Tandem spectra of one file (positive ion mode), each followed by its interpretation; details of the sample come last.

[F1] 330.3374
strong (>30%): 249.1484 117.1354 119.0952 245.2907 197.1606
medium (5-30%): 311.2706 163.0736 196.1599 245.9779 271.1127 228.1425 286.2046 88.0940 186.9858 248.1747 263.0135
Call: Ion formula probably C20H44NO2+. Some main peaks are unassigned, so the spectrum may be mixed. Observed at 34.0 min.

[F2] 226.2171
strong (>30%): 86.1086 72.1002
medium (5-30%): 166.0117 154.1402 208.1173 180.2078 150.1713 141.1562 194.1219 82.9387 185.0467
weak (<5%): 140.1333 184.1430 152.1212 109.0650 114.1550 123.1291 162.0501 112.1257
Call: Ion formula probably C14H28NO+. Some main peaks are unassigned, so the spectrum may be mixed. Observed at 33.7 min.

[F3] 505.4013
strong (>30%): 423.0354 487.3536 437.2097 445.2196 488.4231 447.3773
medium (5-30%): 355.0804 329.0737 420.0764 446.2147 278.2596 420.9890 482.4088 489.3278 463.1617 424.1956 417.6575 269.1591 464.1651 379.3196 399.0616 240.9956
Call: Ion formula probably C30H53N2O4+. A better scan would help confirm this. Some main peaks are unassigned, so the spectrum may be mixed. Observed at 33.8 min.

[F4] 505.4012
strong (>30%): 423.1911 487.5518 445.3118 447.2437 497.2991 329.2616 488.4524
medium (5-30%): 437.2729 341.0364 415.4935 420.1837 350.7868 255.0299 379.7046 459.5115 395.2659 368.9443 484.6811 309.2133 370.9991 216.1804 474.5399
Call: Ion formula probably C30H53N2O4+. A better scan would help confirm this. Some main peaks are unassigned, so the spectrum may be mixed. Observed at 33.6 min.

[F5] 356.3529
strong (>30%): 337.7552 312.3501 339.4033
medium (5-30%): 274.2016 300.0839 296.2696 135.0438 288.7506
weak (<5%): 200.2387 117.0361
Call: Ion formula C22H46NO2+; adduct and structure open. Some main peaks are unassigned, so the spectrum may be mixed. Observed at 33.7 min.

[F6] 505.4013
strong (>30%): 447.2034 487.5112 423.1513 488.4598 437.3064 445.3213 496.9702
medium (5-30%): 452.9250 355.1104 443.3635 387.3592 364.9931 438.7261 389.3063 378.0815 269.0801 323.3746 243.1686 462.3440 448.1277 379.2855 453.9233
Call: Ion formula probably C30H53N2O4+. A better scan would help confirm this. Some main peaks are unassigned, so the spectrum may be mixed. Observed at 33.9 min.

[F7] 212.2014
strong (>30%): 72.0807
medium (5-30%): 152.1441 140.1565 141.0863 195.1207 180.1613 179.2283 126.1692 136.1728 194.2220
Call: Ion formula probably C13H26NO+. Observed at 33.7 min.
Peaks: 72.0807: C4H10N+; 152.1441: C10H18N+

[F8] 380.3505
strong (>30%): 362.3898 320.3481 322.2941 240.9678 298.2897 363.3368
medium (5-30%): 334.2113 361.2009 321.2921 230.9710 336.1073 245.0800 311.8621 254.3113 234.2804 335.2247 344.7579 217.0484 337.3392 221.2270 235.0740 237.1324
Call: Ion formula probably C22H47NNaO2+. Another ion of the same compound would help confirm this. Some main peaks are unassigned, so the spectrum may be mixed. Observed at 33.7 min.

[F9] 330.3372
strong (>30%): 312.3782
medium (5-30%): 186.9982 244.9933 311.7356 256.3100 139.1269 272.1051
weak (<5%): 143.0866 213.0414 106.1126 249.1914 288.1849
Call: Ion formula probably C20H44NO2+. Some main peaks are unassigned, so the spectrum may be mixed. Observed at 33.7 min.

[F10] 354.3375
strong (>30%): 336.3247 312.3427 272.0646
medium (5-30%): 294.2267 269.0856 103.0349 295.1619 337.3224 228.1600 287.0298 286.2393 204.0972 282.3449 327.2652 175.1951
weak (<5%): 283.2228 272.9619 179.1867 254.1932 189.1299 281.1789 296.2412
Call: Ion formula probably C22H44NO2+. Some main peaks are unassigned, so the spectrum may be mixed. Observed at 33.6 min.

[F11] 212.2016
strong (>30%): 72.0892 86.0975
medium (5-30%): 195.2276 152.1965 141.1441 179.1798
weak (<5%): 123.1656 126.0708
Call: Ion formula probably C13H26NO+. A better scan would help confirm this. Some main peaks are unassigned, so the spectrum may be mixed. Observed at 33.9 min.

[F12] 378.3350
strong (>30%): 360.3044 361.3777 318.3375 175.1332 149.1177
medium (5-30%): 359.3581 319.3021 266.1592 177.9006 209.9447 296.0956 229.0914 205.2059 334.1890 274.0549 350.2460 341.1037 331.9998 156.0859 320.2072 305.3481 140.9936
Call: Ion formula probably C22H45NNaO2+. Another ion of the same compound would help confirm this. Some main peaks are unassigned, so the spectrum may be mixed. Observed at 33.9 min.

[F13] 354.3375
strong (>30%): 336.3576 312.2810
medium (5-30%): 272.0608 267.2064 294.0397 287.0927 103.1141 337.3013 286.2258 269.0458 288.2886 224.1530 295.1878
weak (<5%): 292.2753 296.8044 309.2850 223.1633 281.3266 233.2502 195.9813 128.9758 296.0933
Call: Ion formula probably C22H44NO2+. Some main peaks are unassigned, so the spectrum may be mixed. Observed at 34.0 min.

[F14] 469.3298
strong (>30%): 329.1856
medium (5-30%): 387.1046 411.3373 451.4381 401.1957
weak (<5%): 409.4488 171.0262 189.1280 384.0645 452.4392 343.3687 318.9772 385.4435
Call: Ion formula probably C28H46NaO4+. A better scan would help confirm this. Some main peaks are unassigned, so the spectrum may be mixed. Observed at 33.6 min.

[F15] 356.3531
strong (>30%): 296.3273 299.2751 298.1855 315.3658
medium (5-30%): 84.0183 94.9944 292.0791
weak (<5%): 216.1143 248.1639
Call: Ion formula probably C22H46NO2+. Some main peaks are unassigned, so the spectrum may be mixed. Observed at 34.0 min.

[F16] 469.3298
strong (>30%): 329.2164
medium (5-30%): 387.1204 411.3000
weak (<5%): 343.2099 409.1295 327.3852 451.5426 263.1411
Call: Ion formula probably C28H46NaO4+. A better scan would help confirm this. Some main peaks are unassigned, so the spectrum may be mixed. Observed at 33.8 min.

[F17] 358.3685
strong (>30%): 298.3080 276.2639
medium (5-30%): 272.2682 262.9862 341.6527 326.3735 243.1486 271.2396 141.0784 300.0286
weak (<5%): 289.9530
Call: Ion formula probably C22H48NO2+. Observed at 33.7 min.

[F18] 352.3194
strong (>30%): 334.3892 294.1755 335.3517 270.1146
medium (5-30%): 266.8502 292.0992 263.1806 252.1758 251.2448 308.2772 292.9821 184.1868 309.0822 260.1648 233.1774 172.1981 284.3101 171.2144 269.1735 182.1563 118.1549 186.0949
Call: Ion formula C20H43NNaO2+; adduct and structure open. Another ion of the same compound would help confirm this. Some main peaks are unassigned, so the spectrum may be mixed. Observed at 33.7 min.

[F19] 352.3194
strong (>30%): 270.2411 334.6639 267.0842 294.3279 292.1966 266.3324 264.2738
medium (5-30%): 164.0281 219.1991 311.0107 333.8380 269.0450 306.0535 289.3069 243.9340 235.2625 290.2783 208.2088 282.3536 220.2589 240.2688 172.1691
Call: Ion formula probably C20H43NNaO2+. Another ion of the same compound would help confirm this. Some main peaks are unassigned, so the spectrum may be mixed. Observed at 34.0 min.

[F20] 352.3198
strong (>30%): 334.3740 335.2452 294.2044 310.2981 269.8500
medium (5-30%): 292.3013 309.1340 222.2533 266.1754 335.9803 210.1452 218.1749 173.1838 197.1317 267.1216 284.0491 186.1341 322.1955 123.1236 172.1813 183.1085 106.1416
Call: Ion formula probably C20H43NNaO2+. Another ion of the same compound would help confirm this. Some main peaks are unassigned, so the spectrum may be mixed. Observed at 33.9 min.

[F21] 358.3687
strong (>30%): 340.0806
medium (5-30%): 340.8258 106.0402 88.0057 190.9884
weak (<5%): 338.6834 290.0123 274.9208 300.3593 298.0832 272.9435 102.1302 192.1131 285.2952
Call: Ion formula probably C22H48NO2+. Observed at 33.8 min.

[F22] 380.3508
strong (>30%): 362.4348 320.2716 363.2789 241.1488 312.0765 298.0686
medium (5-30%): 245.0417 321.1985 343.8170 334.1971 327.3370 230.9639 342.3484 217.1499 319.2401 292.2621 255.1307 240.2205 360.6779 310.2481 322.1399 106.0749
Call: Ion formula probably C22H47NNaO2+. Another ion of the same compound would help confirm this. Some main peaks are unassigned, so the spectrum may be mixed. Observed at 33.8 min.

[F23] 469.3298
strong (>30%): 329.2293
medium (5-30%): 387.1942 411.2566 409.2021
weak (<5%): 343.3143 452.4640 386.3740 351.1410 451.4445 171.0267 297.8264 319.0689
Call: Ion formula probably C28H46NaO4+. A better scan would help confirm this. Observed at 33.9 min.

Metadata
Organism or sample type: Homo sapiens
Acquired on: LTQ Orbitrap Velos
Treatment: viral protein E plasmid
Time: 48 h
Material: cells
Strain: HEK293T
Study: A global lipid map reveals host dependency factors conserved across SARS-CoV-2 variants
